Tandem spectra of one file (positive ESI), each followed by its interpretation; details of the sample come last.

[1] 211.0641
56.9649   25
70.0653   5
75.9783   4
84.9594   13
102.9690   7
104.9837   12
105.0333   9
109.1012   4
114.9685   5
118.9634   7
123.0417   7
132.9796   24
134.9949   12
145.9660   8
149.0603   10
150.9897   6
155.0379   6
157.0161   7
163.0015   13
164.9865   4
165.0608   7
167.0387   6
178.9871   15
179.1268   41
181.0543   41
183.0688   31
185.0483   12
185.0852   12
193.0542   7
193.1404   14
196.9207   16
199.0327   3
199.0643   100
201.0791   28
Precursor loses CO to 183.0688, CH2O to 181.0543. No formula scored well. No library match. The spectrum may be mixed. RT = 9.3 min Collision energy 32.

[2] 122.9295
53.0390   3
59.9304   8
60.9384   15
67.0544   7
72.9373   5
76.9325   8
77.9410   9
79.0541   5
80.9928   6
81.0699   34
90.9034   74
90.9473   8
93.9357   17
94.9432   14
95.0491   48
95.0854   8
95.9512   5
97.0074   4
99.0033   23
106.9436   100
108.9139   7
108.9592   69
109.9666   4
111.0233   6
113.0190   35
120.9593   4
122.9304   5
Precursor loses CH4O to 90.9034. No formula scored well. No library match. The spectrum may be mixed. RT = 9.2 min Collision energy 32.

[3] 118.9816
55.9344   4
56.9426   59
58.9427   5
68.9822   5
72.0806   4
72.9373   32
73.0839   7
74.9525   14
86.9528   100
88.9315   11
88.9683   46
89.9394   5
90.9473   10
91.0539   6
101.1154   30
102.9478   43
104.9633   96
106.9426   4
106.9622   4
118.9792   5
Likely inorganic or metal-containing ion. Confidence 0.80. RT = 9.2 min Collision energy 32.

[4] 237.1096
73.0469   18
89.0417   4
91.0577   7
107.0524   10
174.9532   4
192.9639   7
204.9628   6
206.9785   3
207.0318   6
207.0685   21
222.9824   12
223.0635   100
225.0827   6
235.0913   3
Likely siloxane background ion. Confidence 0.95. The spectrum may be mixed. RT = 9.2 min Collision energy 32.

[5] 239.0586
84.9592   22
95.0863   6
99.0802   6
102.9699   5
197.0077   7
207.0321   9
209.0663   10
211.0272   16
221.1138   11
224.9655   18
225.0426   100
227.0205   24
By mass alone: 99.0802 C6H11O+. No formula scored well. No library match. The spectrum may be mixed. RT = 9.3 min Collision energy 32.

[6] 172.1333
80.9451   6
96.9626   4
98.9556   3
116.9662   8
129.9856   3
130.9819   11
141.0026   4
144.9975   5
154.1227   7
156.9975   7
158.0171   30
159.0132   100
Composition C9H18NO2+; not identified further. Another ion of the same compound would help confirm this. Some main peaks are unassigned, so the spectrum may be mixed. The spectrum may be mixed. RT = 9.2 min Collision energy 32.

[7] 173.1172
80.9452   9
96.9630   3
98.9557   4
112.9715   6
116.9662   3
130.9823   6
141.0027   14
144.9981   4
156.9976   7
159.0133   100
Composition C9H17O3+; not identified further. May be an in-source fragment. Some main peaks are unassigned, so the spectrum may be mixed. The spectrum may be mixed. RT = 9.2 min Collision energy 32.

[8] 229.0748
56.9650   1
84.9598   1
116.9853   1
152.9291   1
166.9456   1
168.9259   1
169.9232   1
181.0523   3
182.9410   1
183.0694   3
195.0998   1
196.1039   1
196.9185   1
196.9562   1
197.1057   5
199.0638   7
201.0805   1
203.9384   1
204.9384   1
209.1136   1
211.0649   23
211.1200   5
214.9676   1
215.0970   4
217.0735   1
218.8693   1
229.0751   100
Precursor loses H2O to 211.0649, CH2O to 199.0638. No formula scored well. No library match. The spectrum may be mixed. RT = 9.3 min Collision energy 32.

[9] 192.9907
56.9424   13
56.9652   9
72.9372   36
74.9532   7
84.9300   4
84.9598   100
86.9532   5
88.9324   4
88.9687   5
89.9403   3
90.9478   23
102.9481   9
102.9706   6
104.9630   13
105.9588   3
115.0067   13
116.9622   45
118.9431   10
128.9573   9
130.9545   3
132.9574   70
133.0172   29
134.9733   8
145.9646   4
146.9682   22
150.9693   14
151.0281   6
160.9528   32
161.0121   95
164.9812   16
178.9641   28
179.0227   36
Likely inorganic or metal-containing ion. Confidence 0.80. The spectrum may be mixed. RT = 9.2 min Collision energy 32.

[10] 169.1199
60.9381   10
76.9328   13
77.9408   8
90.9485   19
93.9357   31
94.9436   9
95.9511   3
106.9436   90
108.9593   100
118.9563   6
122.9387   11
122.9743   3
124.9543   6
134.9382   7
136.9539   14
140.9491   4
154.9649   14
Likely inorganic or metal-containing ion. Confidence 0.80. The spectrum may be mixed. RT = 9.2 min Collision energy 32.

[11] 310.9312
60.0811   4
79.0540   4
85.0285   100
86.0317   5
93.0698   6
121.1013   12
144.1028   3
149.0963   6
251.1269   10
Likely inorganic or metal-containing ion. This scan alone may not settle the call. Confidence 0.78. The spectrum may be mixed. RT = 9.3 min Collision energy 32.

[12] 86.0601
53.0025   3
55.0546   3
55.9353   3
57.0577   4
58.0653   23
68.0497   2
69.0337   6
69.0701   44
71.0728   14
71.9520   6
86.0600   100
Composition C4H8NO+; not identified further. May be an in-source fragment. The spectrum may be mixed. RT = 9.2 min Collision energy 32.

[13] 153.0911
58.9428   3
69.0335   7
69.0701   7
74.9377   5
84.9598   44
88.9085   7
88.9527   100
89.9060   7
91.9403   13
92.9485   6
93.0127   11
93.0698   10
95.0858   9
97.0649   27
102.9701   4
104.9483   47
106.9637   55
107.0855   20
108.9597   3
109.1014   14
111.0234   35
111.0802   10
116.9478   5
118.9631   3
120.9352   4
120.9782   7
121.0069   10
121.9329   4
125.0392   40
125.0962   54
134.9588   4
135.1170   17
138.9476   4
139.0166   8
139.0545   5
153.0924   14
Ion formula probably C9H13O2+. Some main peaks are unassigned, so the spectrum may be mixed. The spectrum may be mixed. RT = 9.2 min Collision energy 32.

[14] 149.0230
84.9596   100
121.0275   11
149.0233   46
Ion formula probably C8H5O3+. May be an in-source fragment. Some main peaks are unassigned, so the spectrum may be mixed. The spectrum may be mixed. RT = 9.2 min Collision energy 32.

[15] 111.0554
55.0184   4 C3H3O+
55.0548   10 C4H7+
68.0500   13 C4H6N+
69.0704   10
70.0655   3
73.9958   3
78.9943   23
82.0528   9
83.0494   8
83.0607   23 C4H7N2+
84.0454   3 C4H6NO+
91.0546   5
93.0452   6 C5H5N2+
93.0706   9
94.0290   5 C5H4NO+
94.0652   3
108.9420   3
111.0559   100 C5H7N2O+ (precursor)
Ion C5H7N2O+, likely [M+H]+ of C5H6N2O; structure open. Confidence 0.84. The spectrum may be mixed. RT = 9.2 min Collision energy 32.
Possible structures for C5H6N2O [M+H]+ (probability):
44% Imidazole-4-acetaldehyde, O=CCc1c[nH]cn1
56% none of these

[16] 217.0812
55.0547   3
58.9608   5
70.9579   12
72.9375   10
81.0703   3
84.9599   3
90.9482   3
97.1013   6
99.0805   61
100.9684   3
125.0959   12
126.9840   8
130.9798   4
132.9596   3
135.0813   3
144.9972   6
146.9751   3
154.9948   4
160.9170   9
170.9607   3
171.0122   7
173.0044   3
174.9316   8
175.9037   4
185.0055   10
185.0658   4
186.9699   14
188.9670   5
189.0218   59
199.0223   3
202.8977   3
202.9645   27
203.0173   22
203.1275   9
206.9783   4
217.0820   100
By mass alone: 55.0547 C4H7+. No formula scored well. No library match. The spectrum may be mixed. RT = 9.2 min Collision energy 32.

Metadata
Organism: Homo sapiens
Mass spectrometer: Thermo Q Exactive HF-X Orbitrap
Sample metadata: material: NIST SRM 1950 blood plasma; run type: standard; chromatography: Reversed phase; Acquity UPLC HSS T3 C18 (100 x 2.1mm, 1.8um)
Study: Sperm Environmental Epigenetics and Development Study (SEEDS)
